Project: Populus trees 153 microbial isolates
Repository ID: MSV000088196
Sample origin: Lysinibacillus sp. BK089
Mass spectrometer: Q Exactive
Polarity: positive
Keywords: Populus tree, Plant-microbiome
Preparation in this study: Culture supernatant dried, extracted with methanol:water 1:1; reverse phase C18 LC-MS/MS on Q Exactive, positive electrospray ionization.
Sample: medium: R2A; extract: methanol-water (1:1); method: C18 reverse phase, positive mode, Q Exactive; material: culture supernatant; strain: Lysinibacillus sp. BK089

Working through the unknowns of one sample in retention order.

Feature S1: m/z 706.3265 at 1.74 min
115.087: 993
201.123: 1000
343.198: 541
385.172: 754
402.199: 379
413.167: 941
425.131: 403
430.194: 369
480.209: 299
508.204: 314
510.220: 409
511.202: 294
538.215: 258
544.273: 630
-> Neutral losses: C6H10O5 to 544.273. Low-mass fragments fit 115.087 C5H11N2O+. Formula: undetermined. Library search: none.

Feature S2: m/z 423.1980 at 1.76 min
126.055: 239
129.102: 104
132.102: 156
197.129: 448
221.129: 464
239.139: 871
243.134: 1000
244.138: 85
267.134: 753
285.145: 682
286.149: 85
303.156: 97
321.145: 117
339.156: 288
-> Best ion formula, uncertain: C17H31N2O10+. The call may need more than this one scan. (p = 0.70).
Peak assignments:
- m/z 126.055 C6H8NO2+
- m/z 132.102 C6H14NO2+
- m/z 197.129 C10H17N2O2+
- m/z 221.129 C12H17N2O2+
- m/z 239.139 C12H19N2O3+ (loss of C5H12O7)
- m/z 243.134 C11H19N2O4+ (loss of C6H12O6)
- m/z 285.145 C13H21N2O5+ (loss of C4H10O5)
- m/z 303.156 C13H23N2O6+ (loss of C4H8O4)
- m/z 321.145 C16H21N2O5+ (loss of CH10O5)
- m/z 339.156 C16H23N2O6+ (loss of CH8O4)

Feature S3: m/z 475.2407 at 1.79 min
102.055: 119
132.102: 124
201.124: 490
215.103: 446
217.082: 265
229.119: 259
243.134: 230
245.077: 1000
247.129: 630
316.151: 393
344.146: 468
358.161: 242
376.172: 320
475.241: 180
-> C20H35N4O9+; most likely C20H34N4O9 as [M+H]+. No structure assigned. This scan alone may not settle the call. (p = 0.85).
Peak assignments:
- m/z 102.055 C4H8NO2+
- m/z 132.102 C6H14NO2+
- m/z 201.124 C9H17N2O3+
- m/z 215.103 C9H15N2O4+
- m/z 217.082 C8H13N2O5+
- m/z 229.119 C10H17N2O4+
- m/z 243.134 C11H19N2O4+
- m/z 245.077 C9H13N2O6+
- m/z 247.129 C10H19N2O5+
- m/z 316.151 C13H22N3O6+ (loss of C7H13NO3)
- m/z 344.146 C14H22N3O7+ (loss of C6H13NO2)
- m/z 358.161 C15H24N3O7+ (loss of C5H11NO2)
- m/z 376.172 C15H26N3O8+ (loss of C5H9NO)
- m/z 475.241 precursor

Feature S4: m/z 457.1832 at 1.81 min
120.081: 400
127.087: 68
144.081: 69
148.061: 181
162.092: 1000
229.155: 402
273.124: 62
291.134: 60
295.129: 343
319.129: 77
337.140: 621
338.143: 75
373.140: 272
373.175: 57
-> C20H29N2O10+; most likely C20H28N2O10 as [M+H]+. No structure assigned. (p = 0.72).
Peak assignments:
- m/z 127.087 C6H11N2O+
- m/z 144.081 C10H10N+
- m/z 148.061 C5H10NO4+
- m/z 162.092 C10H12NO+
- m/z 229.155 C11H21N2O3+
- m/z 273.124 C15H17N2O3+ (loss of C5H12O7)
- m/z 291.134 C15H19N2O4+ (loss of C5H10O6)
- m/z 295.129 C14H19N2O5+ (loss of C6H10O5)
- m/z 319.129 C16H19N2O5+ (loss of C4H10O5)
- m/z 337.140 C16H21N2O6+ (loss of C4H8O4)
- m/z 373.140 C19H21N2O6+ (loss of CH8O4)

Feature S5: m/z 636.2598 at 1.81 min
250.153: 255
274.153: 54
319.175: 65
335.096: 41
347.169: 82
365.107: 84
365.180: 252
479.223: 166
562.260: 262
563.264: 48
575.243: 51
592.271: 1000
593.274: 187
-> Neutral losses: CO2 to 592.271, C2H2O3 to 562.260. Formula: undetermined. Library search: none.

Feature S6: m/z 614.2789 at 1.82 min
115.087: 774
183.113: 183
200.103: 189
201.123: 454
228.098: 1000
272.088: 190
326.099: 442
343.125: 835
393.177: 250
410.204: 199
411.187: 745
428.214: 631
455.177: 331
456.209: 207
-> Low-mass fragments fit 115.087 C5H11N2O+. Formula: undetermined. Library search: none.

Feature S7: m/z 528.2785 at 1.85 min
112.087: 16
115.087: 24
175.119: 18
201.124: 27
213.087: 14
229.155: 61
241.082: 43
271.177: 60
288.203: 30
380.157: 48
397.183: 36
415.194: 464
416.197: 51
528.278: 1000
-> C22H38N7O8+; most likely C22H37N7O8 as [M+H]+. No structure assigned. (p = 0.78).
Peak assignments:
- m/z 115.087 C5H11N2O+
- m/z 201.124 C9H17N2O3+
- m/z 229.155 C11H21N2O3+
- m/z 241.082 C10H13N2O5+
- m/z 271.177 C12H23N4O3+
- m/z 288.203 C12H26N5O3+
- m/z 380.157 C16H22N5O6+ (loss of C6H16N2O2)
- m/z 397.183 C16H25N6O6+ (loss of C6H13NO2)
- m/z 415.194 C16H27N6O7+ (loss of C6H11NO)
- m/z 528.278 precursor

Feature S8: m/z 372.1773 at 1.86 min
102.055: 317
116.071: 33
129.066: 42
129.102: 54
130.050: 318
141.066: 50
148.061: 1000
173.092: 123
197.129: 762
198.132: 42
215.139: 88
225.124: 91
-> C16H26N3O7+; most likely C16H25N3O7 as [M+H]+. No structure assigned. Class: Polypeptides. (p = 0.90).
Peak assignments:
- m/z 102.055 C4H8NO2+
- m/z 129.066 C5H9N2O2+
- m/z 130.050 C5H8NO3+
- m/z 141.066 C6H9N2O2+
- m/z 148.061 C5H10NO4+
- m/z 173.092 C7H13N2O3+ (loss of C9H13NO4)
- m/z 197.129 C10H17N2O2+ (loss of C6H9NO5)
- m/z 215.139 C10H19N2O3+ (loss of C6H7NO4)
- m/z 225.124 C11H17N2O3+ (loss of C5H9NO4)
Structure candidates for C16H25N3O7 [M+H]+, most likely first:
- CC(C)CC(NC(=O)C1CCC(=O)N1)C(=O)NC(CCC(=O)O)C(=O)O (in silico): 0.11
- CCC(C)C(NC(=O)C1CCC(=O)N1)C(=O)NC(CCC(=O)O)C(=O)O (in silico): 0.03
- something else: 0.86

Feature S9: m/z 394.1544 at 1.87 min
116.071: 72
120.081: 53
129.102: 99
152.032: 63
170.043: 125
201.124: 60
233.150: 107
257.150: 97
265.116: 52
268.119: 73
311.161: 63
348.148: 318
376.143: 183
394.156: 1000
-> Neutral losses: H2O to 376.143, CH2O2 to 348.148. Low-mass fragments fit 116.071 C5H10NO2+. Formula: undetermined. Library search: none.

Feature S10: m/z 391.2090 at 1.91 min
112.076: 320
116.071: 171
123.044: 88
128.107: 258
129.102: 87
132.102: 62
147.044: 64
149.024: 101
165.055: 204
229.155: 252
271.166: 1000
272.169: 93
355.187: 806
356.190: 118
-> Best ion formula, uncertain: C17H31N2O8+. (p = 0.52).
Peak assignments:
- m/z 112.076 C6H10NO+
- m/z 116.071 C5H10NO2+
- m/z 123.044 C7H7O2+
- m/z 128.107 C7H14NO+
- m/z 132.102 C6H14NO2+
- m/z 147.044 C9H7O2+
- m/z 149.024 C8H5O3+
- m/z 165.055 C9H9O3+
- m/z 229.155 C11H21N2O3+ (loss of C6H10O5)
- m/z 271.166 C13H23N2O4+ (loss of C4H8O4)
- m/z 355.187 C17H27N2O6+ (loss of 2 H2O)

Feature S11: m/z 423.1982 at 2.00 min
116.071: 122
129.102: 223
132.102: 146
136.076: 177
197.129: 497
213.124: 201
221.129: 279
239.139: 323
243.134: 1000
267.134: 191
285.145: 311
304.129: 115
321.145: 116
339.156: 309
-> Best ion formula, uncertain: C17H31N2O10+. The call may need more than this one scan. (p = 0.57).
Peak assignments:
- m/z 116.071 C5H10NO2+
- m/z 132.102 C6H14NO2+
- m/z 136.076 C8H10NO+
- m/z 197.129 C10H17N2O2+
- m/z 213.124 C10H17N2O3+
- m/z 221.129 C12H17N2O2+
- m/z 239.139 C12H19N2O3+ (loss of C5H12O7)
- m/z 243.134 C11H19N2O4+ (loss of C6H12O6)
- m/z 285.145 C13H21N2O5+ (loss of C4H10O5)
- m/z 321.145 C16H21N2O5+ (loss of CH10O5)
- m/z 339.156 C16H23N2O6+ (loss of CH8O4)

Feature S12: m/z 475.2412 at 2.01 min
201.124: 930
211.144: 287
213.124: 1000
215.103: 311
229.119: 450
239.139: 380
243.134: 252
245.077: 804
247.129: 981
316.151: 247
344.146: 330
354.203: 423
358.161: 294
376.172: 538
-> Best ion formula, uncertain: C20H35N4O9+. (p = 0.53).
Peak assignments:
- m/z 201.124 C9H17N2O3+
- m/z 211.144 C11H19N2O2+
- m/z 213.124 C10H17N2O3+
- m/z 215.103 C9H15N2O4+
- m/z 229.119 C10H17N2O4+
- m/z 239.139 C12H19N2O3+
- m/z 243.134 C11H19N2O4+
- m/z 245.077 C9H13N2O6+
- m/z 247.129 C10H19N2O5+
- m/z 316.151 C13H22N3O6+ (loss of C7H13NO3)
- m/z 344.146 C14H22N3O7+ (loss of C6H13NO2)
- m/z 354.203 C17H28N3O5+ (loss of C3H7NO4)
- m/z 358.161 C15H24N3O7+ (loss of C5H11NO2)
- m/z 376.172 C15H26N3O8+ (loss of C5H9NO)

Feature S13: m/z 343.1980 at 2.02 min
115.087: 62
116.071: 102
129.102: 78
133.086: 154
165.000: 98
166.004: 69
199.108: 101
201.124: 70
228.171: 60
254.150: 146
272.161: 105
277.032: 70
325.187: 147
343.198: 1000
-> Best ion formula, uncertain: C15H27N4O5+. This scan alone may not settle the call. (p = 0.75).
Peak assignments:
- m/z 115.087 C5H11N2O+
- m/z 116.071 C5H10NO2+
- m/z 133.086 C6H13O3+
- m/z 199.108 C9H15N2O3+ (loss of C6H12N2O2)
- m/z 201.124 C9H17N2O3+ (loss of C6H10N2O2)
- m/z 228.171 C11H22N3O2+ (loss of C4H5NO3)
- m/z 254.150 C12H20N3O3+ (loss of C3H7NO2)
- m/z 272.161 C12H22N3O4+ (loss of C3H5NO)
- m/z 325.187 C15H25N4O4+ (loss of H2O)
- m/z 343.198 precursor

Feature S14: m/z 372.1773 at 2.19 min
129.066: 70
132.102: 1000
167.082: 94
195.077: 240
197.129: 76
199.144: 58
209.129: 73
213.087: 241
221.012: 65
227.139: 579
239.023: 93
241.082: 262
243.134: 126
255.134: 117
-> C16H26N3O7+; most likely C16H25N3O7 as [M+H]+. No structure assigned. (p = 0.85).
Peak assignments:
- m/z 129.066 C5H9N2O2+
- m/z 132.102 C6H14NO2+
- m/z 167.082 C8H11N2O2+
- m/z 195.077 C9H11N2O3+ (loss of C7H15NO4)
- m/z 197.129 C10H17N2O2+ (loss of C6H9NO5)
- m/z 199.144 C10H19N2O2+ (loss of C6H7NO5)
- m/z 209.129 C11H17N2O2+ (loss of C5H9NO5)
- m/z 213.087 C9H13N2O4+ (loss of C7H13NO3)
- m/z 227.139 C11H19N2O3+ (loss of C5H7NO4)
- m/z 241.082 C10H13N2O5+ (loss of C6H13NO2)
- m/z 243.134 C11H19N2O4+ (loss of C5H7NO3)
- m/z 255.134 C12H19N2O4+ (loss of C4H7NO3)

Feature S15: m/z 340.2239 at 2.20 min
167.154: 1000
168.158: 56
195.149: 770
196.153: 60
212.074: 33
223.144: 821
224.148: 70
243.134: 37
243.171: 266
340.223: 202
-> Best ion formula, uncertain: C17H30N3O4+. (p = 0.78).
Peak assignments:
- m/z 167.154 C10H19N2+ (loss of C7H11NO4)
- m/z 195.149 C11H19N2O+ (loss of C6H11NO3)
- m/z 223.144 C12H19N2O2+ (loss of C5H11NO2)
- m/z 243.171 C12H23N2O3+ (loss of C5H7NO)
- m/z 340.223 precursor

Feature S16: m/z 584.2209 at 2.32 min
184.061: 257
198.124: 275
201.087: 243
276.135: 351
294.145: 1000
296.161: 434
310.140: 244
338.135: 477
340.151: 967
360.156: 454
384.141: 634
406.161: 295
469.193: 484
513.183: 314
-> Formula: undetermined. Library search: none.

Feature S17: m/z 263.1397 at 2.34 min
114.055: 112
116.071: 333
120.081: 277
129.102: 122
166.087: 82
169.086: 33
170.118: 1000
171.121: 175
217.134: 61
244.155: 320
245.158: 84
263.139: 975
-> C14H19N2O3+; most likely C14H18N2O3 as [M+H]+. No structure assigned. This scan alone may not settle the call. (p = 0.78).
Peak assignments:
- m/z 114.055 C5H8NO2+ (loss of C9H11NO)
- m/z 116.071 C5H10NO2+ (loss of C9H9NO)
- m/z 166.087 C9H12NO2+ (loss of C5H7NO)
- m/z 170.118 C9H16NO2+ (loss of C5H3NO)
- m/z 217.134 C13H17N2O+ (loss of CH2O2)
- m/z 263.139 precursor
Structure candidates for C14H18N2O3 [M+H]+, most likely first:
- Prolylyphenylalanine, O=C(O)C(Cc1ccccc1)NC(=O)C1CCCN1: 0.20
- something else: 0.80

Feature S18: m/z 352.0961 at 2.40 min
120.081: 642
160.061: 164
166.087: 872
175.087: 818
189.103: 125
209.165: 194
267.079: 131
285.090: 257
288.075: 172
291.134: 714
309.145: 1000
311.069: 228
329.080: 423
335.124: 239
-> Low-mass fragments fit 160.061 C6H10NO4+. Formula: undetermined. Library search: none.

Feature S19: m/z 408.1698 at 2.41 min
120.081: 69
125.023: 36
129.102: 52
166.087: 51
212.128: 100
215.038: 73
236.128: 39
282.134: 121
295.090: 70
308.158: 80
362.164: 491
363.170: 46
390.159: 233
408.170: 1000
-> Neutral losses: H2O to 390.159, CH2O2 to 362.164. Low-mass fragments fit 125.023 C6H5O3+. Formula: undetermined. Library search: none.

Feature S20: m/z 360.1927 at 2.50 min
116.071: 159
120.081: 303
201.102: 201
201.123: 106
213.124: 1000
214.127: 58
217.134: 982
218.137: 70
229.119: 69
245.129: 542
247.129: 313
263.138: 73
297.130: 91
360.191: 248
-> [M+H]+ of C19H25N3O4; probably Phe-Pro-Pro, NC(Cc1ccccc1)C(=O)N1CCCC1C(=O)N1CCCC1C(=O)O or a near isomer. Class: Polypeptides. (p = 0.74).
Peak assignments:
- m/z 116.071 C5H10NO2+
- m/z 201.102 C12H13N2O+ (loss of C7H13NO3)
- m/z 201.123 C9H17N2O3+ (loss of C10H9NO)
- m/z 213.124 C10H17N2O3+ (loss of C9H9NO)
- m/z 217.134 C13H17N2O+ (loss of C6H9NO3)
- m/z 229.119 C10H17N2O4+ (loss of C9H9N)
- m/z 245.129 C14H17N2O2+ (loss of C5H9NO2)
- m/z 263.138 C14H19N2O3+ (loss of C5H7NO)
- m/z 360.191 precursor
Structure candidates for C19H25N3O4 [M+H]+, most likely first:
- Phe-Pro-Pro, NC(Cc1ccccc1)C(=O)N1CCCC1C(=O)N1CCCC1C(=O)O: 0.74
- Pro-Phe-Pro, O=C(NC(Cc1ccccc1)C(=O)N1CCCC1C(=O)O)C1CCCN1: 0.06
- something else: 0.20

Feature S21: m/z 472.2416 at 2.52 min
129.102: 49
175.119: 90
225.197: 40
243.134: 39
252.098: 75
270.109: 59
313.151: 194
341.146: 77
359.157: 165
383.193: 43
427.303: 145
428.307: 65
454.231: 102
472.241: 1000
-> Best ion formula, uncertain: C20H34N5O8+. This scan alone may not settle the call. (p = 0.68).
Peak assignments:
- m/z 175.119 C6H15N4O2+
- m/z 225.197 C13H25N2O+
- m/z 243.134 C11H19N2O4+
- m/z 252.098 C11H14N3O4+
- m/z 270.109 C11H16N3O5+
- m/z 313.151 C13H21N4O5+ (loss of C7H13NO3)
- m/z 341.146 C14H21N4O6+ (loss of C6H13NO2)
- m/z 359.157 C14H23N4O7+ (loss of C6H11NO)
- m/z 383.193 C17H27N4O6+ (loss of C3H7NO2)
- m/z 454.231 C20H32N5O7+ (loss of H2O)
- m/z 472.241 precursor

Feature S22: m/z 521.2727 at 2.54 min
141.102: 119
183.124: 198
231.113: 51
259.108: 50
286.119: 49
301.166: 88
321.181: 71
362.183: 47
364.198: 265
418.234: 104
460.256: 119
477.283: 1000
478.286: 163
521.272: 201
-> Best ion formula, uncertain: C24H37N6O7+. (p = 0.60).
Peak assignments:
- m/z 141.102 C7H13N2O+
- m/z 183.124 C8H15N4O+
- m/z 231.113 C13H15N2O2+
- m/z 259.108 C14H15N2O3+
- m/z 286.119 C15H16N3O3+
- m/z 301.166 C16H21N4O2+
- m/z 321.181 C17H25N2O4+
- m/z 362.183 C17H24N5O4+ (loss of C7H13NO3)
- m/z 364.198 C17H26N5O4+ (loss of C7H11NO3)
- m/z 418.234 C22H32N3O5+ (loss of C2H5N3O2)
- m/z 460.256 C23H34N5O5+ (loss of CH3NO2)
- m/z 477.283 C23H37N6O5+ (loss of CO2)
- m/z 521.272 precursor

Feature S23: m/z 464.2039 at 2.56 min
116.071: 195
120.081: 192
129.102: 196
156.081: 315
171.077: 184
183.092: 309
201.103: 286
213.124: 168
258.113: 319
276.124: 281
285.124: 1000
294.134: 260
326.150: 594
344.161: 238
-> Best ion formula, uncertain: C22H30N3O8+. This scan alone may not settle the call. (p = 0.59).
Peak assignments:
- m/z 116.071 C5H10NO2+
- m/z 156.081 C11H10N+
- m/z 171.077 C7H11N2O3+
- m/z 183.092 C12H11N2+
- m/z 201.103 C12H13N2O+
- m/z 213.124 C10H17N2O3+
- m/z 258.113 C15H16NO3+
- m/z 276.124 C15H18NO4+ (loss of C7H12N2O4)
- m/z 285.124 C16H17N2O3+ (loss of C6H13NO5)
- m/z 294.134 C15H20NO5+ (loss of C7H10N2O3)
- m/z 326.150 C18H20N3O3+ (loss of C4H10O5)
- m/z 344.161 C18H22N3O4+ (loss of C4H8O4)

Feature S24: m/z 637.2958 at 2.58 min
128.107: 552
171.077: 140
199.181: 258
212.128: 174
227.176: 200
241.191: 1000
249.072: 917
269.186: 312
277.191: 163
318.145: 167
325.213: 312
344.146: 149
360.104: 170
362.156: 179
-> Low-mass fragments fit 171.077 C7H11N2O3+, 128.107 C7H14NO+. Formula: undetermined. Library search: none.

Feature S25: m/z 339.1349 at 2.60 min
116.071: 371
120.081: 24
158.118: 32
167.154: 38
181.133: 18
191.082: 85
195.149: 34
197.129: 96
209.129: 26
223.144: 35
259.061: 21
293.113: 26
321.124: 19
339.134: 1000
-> Low-mass fragments fit 158.118 C8H16NO2+, 116.071 C5H10NO2+. Candidate ion formulas, none certain: C19H19N2O4+ 0.21. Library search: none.

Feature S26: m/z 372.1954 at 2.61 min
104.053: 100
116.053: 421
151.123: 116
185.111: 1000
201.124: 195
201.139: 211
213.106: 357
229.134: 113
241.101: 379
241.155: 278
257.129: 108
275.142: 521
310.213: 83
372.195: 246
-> C17H30N3O4S+; most likely C17H29N3O4S as [M+H]+. No structure assigned. This scan alone may not settle the call. (p = 0.76).
Peak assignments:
- m/z 104.053 C4H10NS+
- m/z 116.053 C5H10NS+
- m/z 151.123 C9H15N2+
- m/z 185.111 C9H17N2S+ (loss of C8H13NO4)
- m/z 201.124 C9H17N2O3+ (loss of C8H13NOS)
- m/z 201.139 C13H17N2+ (loss of C4H13NO4S)
- m/z 213.106 C10H17N2OS+ (loss of C7H13NO3)
- m/z 229.134 C14H17N2O+ (loss of C3H13NO3S)
- m/z 241.101 C11H17N2O2S+ (loss of C6H13NO2)
- m/z 241.155 C12H21N2O3+ (loss of C5H9NOS)
- m/z 257.129 C15H17N2O2+ (loss of C2H13NO2S)
- m/z 275.142 C12H23N2O3S+ (loss of C5H7NO)
- m/z 310.213 C16H28N3O3+ (loss of CH2OS)
- m/z 372.195 precursor

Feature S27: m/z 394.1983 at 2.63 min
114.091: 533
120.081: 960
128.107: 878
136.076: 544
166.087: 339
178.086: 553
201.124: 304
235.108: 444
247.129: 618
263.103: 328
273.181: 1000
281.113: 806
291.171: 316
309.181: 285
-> Low-mass fragments fit 136.076 C8H10NO+, 128.107 C7H14NO+, 114.091 C6H12NO+. Possible markers: 136.076 (tyrosine immonium). Candidate ion formulas, none certain: C19H28N3O6+ 0.47. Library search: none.

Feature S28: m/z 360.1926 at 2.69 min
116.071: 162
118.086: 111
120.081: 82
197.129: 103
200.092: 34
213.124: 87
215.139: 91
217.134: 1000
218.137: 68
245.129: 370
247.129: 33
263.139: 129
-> [M+H]+ of C19H25N3O4; probably Pro-Phe-Pro, O=C(NC(Cc1ccccc1)C(=O)N1CCCC1C(=O)O)C1CCCN1 or a near isomer. Class: Polypeptides. (p = 0.71).
Peak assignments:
- m/z 116.071 C5H10NO2+
- m/z 118.086 C5H12NO2+
- m/z 197.129 C10H17N2O2+ (loss of C9H9NO2)
- m/z 213.124 C10H17N2O3+ (loss of C9H9NO)
- m/z 215.139 C10H19N2O3+ (loss of C9H7NO)
- m/z 217.134 C13H17N2O+ (loss of C6H9NO3)
- m/z 245.129 C14H17N2O2+ (loss of C5H9NO2)
- m/z 263.139 C14H19N2O3+ (loss of C5H7NO)
Structure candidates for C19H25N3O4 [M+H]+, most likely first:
- Pro-Phe-Pro, O=C(NC(Cc1ccccc1)C(=O)N1CCCC1C(=O)O)C1CCCN1: 0.71
- Phe-Pro-Pro, NC(Cc1ccccc1)C(=O)N1CCCC1C(=O)N1CCCC1C(=O)O: 0.08
- something else: 0.21

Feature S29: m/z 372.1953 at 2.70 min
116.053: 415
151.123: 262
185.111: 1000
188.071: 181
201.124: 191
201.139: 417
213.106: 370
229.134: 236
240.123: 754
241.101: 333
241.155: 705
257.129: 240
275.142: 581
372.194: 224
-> Best ion formula, uncertain: C17H30N3O4S+. This scan alone may not settle the call. (p = 0.72).
Peak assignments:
- m/z 116.053 C5H10NS+
- m/z 151.123 C9H15N2+
- m/z 185.111 C9H17N2S+ (loss of C8H13NO4)
- m/z 188.071 C11H10NO2+ (loss of C6H20N2O2S)
- m/z 201.124 C9H17N2O3+ (loss of C8H13NOS)
- m/z 201.139 C13H17N2+ (loss of C4H13NO4S)
- m/z 213.106 C10H17N2OS+ (loss of C7H13NO3)
- m/z 229.134 C14H17N2O+ (loss of C3H13NO3S)
- m/z 240.123 C12H18NO4+ (loss of C5H12N2S)
- m/z 241.101 C11H17N2O2S+ (loss of C6H13NO2)
- m/z 241.155 C12H21N2O3+ (loss of C5H9NOS)
- m/z 257.129 C15H17N2O2+ (loss of C2H13NO2S)
- m/z 275.142 C12H23N2O3S+ (loss of C5H7NO)
- m/z 372.194 precursor
